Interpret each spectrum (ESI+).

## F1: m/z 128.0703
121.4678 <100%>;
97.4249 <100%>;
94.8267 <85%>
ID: Best ion formula, uncertain: C6H10NO2+. Another ion of the same compound would help confirm this. Some main peaks are unassigned, so the spectrum may be mixed. The spectrum may be mixed. Retention 0.1 min. Energy setting: 30.

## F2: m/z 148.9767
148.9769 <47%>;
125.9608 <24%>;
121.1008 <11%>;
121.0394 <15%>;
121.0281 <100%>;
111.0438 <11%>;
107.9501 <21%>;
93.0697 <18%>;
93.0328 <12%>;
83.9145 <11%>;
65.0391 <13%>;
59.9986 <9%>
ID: Reads as inorganic or metal-containing ion. This scan alone may not settle the call. (p = 0.78) The spectrum may be mixed. Retention 0.1 min. Energy setting: 30.

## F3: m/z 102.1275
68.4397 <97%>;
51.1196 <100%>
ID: Best ion formula, uncertain: C6H16N+. This scan alone may not settle the call. Some main peaks are unassigned, so the spectrum may be mixed. The spectrum may be mixed. Retention 0.1 min. Energy setting: 30.

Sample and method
MS platform: Thermo Scientific Q Exactive Plus
Accession: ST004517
